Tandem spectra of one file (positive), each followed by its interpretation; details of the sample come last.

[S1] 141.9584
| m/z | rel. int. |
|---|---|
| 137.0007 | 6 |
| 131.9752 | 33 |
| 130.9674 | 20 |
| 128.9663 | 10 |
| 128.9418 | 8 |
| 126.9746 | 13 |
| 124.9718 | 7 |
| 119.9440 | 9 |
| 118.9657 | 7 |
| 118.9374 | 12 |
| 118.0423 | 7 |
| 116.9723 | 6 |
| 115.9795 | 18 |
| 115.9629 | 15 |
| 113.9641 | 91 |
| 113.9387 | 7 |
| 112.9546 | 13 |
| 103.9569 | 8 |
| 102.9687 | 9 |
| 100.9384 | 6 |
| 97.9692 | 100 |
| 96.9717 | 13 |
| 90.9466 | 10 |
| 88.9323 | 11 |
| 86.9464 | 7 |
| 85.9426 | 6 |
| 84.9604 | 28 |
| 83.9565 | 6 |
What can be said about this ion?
Reads as inorganic or metal-containing ion. Retention 14.8 min.

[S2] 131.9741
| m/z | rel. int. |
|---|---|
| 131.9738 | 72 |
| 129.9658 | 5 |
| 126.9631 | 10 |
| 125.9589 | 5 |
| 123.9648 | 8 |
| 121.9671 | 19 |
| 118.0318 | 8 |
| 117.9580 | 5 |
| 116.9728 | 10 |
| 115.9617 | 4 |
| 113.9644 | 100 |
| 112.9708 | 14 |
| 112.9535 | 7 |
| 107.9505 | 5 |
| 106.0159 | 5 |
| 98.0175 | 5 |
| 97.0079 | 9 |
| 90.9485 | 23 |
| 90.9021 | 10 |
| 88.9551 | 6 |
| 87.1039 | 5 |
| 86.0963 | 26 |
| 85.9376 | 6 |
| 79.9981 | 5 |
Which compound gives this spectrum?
Reads as inorganic or metal-containing ion. Retention 14.9 min.

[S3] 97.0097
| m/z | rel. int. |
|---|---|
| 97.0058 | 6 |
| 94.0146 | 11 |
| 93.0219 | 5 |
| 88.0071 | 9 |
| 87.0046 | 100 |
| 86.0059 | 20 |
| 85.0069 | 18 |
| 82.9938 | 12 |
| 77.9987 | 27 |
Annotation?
Tentative composition C2H3F2O2+. Much of the strong signal is not assigned to this ion. Retention 14.8 min.

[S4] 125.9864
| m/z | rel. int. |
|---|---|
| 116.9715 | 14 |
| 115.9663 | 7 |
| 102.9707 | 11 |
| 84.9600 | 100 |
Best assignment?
Reads as inorganic or metal-containing ion. Retention 14.8 min.

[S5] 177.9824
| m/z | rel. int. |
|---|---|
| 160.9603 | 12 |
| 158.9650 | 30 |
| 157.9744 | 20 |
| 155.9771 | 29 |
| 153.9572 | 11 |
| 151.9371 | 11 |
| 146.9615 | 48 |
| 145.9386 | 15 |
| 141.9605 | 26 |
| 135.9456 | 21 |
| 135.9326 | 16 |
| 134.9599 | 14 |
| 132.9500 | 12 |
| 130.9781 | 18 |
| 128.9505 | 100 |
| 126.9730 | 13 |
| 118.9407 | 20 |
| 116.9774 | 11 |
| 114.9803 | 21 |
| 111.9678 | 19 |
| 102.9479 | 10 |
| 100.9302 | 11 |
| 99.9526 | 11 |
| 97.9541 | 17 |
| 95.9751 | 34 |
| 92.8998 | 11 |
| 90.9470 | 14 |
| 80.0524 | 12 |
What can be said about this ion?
Reads as inorganic or metal-containing ion. Retention 15.0 min.

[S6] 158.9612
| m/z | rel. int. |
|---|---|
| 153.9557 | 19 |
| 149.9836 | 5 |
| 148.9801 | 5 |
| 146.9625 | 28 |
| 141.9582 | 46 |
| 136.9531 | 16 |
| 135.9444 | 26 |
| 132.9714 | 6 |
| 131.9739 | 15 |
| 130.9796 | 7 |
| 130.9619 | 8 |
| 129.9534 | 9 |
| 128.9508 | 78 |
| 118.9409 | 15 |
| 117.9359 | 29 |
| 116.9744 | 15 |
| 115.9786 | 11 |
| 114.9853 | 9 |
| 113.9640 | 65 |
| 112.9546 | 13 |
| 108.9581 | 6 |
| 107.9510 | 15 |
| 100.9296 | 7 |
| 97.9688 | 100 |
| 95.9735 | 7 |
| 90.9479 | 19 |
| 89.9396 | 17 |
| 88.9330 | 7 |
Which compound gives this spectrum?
Reads as inorganic or metal-containing ion. Retention 15.0 min.

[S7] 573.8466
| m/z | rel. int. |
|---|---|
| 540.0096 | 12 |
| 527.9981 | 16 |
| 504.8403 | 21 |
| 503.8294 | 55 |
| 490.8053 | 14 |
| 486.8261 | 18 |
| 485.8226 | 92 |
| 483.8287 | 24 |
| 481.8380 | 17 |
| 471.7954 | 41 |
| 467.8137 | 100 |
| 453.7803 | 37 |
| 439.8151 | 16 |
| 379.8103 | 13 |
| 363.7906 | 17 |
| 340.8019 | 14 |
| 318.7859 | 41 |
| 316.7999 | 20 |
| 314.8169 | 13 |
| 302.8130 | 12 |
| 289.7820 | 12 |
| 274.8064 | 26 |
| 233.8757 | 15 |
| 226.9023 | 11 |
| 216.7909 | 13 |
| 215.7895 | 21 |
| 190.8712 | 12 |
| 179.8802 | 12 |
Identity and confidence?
Reads as inorganic or metal-containing ion. Retention 15.0 min.

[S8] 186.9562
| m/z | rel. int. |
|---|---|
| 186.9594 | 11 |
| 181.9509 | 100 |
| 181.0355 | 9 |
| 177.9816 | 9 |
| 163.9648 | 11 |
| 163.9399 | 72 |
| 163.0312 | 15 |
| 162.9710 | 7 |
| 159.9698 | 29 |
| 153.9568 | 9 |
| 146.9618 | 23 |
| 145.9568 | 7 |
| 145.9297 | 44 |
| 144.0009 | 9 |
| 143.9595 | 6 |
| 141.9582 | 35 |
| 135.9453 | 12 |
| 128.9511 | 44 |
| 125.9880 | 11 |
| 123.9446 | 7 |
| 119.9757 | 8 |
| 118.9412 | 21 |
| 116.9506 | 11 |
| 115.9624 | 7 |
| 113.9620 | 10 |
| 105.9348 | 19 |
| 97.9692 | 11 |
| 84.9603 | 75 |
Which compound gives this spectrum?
Reads as inorganic or metal-containing ion. Retention 14.9 min.

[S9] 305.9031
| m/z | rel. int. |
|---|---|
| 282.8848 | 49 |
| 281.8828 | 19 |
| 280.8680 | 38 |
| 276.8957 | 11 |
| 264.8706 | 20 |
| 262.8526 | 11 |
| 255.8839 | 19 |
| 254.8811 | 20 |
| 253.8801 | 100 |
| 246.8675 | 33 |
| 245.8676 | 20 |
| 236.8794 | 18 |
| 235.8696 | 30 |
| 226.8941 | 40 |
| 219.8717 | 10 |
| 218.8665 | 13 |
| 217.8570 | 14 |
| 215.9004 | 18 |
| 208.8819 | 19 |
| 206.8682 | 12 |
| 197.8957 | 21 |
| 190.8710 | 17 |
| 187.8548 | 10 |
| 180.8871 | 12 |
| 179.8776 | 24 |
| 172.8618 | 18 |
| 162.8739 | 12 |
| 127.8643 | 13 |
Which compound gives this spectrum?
Reads as inorganic or metal-containing ion. Retention 15.0 min.

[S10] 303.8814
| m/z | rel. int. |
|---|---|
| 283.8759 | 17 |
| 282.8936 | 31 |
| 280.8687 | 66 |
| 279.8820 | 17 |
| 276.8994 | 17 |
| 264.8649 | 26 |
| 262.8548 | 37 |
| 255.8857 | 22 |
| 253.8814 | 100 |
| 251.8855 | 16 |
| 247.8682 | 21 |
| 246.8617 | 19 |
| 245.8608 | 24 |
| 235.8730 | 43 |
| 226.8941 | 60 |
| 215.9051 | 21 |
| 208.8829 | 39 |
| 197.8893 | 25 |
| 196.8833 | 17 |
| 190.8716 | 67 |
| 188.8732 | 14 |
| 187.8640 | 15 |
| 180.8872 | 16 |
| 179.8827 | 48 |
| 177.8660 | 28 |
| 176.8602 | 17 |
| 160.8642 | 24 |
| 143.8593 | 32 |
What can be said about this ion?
Reads as inorganic or metal-containing ion. Retention 15.0 min.

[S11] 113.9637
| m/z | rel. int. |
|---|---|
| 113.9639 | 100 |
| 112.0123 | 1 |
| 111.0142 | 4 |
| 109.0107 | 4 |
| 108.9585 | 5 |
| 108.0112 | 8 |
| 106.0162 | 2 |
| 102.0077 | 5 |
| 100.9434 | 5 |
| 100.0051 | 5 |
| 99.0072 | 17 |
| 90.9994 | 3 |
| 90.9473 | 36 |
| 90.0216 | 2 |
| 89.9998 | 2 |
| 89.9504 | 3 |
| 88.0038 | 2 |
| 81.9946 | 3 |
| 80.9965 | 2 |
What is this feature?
Reads as iron adduct ion (FeC2H4NO+). This scan alone may not settle the call. Retention 14.8 min.

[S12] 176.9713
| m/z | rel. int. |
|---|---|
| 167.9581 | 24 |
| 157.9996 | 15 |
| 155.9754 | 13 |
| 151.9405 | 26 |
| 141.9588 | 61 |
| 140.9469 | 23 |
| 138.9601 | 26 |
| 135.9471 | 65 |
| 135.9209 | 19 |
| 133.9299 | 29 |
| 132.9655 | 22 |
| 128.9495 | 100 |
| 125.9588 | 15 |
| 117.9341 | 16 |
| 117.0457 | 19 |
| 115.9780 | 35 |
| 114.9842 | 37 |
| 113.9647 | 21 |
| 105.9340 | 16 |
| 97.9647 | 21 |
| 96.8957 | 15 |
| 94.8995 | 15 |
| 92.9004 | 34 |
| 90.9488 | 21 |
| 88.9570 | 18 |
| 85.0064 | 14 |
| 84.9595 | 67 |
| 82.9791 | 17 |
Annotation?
Tentative composition CH7O6P2+. Much of the strong signal is not assigned to this ion. Retention 15.0 min.

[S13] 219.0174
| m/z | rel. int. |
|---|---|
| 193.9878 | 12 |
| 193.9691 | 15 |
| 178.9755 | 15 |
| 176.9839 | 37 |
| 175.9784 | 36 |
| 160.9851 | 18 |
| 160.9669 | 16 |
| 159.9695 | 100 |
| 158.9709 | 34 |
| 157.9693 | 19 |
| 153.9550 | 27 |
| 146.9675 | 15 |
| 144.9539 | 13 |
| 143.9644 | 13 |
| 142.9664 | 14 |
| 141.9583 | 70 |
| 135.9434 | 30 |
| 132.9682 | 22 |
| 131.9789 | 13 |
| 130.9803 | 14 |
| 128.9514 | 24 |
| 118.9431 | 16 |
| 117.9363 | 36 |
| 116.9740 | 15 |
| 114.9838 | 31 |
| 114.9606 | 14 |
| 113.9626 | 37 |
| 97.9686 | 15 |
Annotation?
Reads as inorganic or metal-containing ion. Retention 15.0 min.

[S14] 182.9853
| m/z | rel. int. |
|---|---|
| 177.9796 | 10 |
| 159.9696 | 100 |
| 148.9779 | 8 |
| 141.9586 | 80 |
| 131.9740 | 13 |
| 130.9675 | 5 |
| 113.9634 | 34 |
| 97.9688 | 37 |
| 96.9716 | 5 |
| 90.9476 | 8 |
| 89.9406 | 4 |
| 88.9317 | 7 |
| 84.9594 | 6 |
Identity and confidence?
Reads as inorganic or metal-containing ion. Retention 14.9 min.

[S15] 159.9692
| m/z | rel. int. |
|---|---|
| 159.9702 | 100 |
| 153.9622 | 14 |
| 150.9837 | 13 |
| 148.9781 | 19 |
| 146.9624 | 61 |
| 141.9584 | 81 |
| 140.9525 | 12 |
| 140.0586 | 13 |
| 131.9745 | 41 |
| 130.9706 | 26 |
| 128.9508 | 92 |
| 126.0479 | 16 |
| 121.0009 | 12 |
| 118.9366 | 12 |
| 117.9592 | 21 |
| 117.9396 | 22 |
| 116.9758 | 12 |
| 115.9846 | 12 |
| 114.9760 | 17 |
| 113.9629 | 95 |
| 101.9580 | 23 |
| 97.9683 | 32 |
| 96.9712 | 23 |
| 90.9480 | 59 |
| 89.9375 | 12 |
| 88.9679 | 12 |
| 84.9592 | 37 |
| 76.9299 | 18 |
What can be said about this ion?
Reads as inorganic or metal-containing ion. Retention 14.8 min.

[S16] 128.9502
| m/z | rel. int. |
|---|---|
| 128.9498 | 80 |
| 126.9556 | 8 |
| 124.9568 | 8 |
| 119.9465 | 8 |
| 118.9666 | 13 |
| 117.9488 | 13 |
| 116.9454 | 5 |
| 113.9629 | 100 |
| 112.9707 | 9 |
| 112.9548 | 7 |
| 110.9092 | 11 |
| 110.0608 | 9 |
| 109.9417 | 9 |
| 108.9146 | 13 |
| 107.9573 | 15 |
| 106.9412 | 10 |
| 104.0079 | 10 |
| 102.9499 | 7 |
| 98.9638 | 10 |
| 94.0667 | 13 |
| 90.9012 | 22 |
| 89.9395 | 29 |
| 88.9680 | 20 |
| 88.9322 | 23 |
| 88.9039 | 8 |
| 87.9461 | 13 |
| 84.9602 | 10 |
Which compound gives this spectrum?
Reads as inorganic or metal-containing ion. Retention 15.0 min.

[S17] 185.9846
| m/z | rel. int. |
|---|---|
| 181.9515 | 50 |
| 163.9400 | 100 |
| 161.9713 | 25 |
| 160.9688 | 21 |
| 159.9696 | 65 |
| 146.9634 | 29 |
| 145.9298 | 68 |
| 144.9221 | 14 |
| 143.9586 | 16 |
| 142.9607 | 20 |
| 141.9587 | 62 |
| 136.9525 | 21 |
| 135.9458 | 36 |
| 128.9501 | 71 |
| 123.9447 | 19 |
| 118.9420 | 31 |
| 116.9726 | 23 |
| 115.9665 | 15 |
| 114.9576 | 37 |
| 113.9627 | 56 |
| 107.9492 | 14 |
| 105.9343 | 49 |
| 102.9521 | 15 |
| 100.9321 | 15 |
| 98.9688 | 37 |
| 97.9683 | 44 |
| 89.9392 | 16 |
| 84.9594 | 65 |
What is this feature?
Reads as inorganic or metal-containing ion. Retention 15.0 min.

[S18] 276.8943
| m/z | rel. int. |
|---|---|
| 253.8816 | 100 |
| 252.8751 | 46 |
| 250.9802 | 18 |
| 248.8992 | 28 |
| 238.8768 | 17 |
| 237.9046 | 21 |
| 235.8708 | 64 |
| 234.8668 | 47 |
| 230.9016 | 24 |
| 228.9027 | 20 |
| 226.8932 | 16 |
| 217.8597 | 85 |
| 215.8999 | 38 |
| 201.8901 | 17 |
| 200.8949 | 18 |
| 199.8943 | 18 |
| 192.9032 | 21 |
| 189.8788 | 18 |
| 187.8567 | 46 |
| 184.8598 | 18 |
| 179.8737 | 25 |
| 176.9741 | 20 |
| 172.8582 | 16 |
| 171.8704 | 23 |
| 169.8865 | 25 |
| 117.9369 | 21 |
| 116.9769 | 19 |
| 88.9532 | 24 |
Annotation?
Reads as inorganic or metal-containing ion. Retention 15.0 min.

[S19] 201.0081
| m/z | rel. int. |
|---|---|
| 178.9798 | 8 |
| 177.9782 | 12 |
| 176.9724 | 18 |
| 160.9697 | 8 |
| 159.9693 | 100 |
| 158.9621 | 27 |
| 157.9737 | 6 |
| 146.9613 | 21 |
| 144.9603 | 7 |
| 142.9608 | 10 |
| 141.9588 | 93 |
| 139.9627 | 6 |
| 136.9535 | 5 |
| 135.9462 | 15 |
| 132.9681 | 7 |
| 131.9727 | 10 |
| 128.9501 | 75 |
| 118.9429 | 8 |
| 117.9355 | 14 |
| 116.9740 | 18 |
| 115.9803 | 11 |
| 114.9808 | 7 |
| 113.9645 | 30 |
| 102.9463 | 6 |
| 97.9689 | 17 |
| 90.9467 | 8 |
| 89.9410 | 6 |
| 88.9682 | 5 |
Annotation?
Reads as inorganic or metal-containing ion. Retention 14.9 min.

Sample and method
Organism: Homo sapiens
Acquired on: maXis 4G
Preparation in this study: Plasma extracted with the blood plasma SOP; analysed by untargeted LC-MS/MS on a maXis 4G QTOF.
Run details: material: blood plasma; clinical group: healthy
Data set: Nobel twin study blood plasma
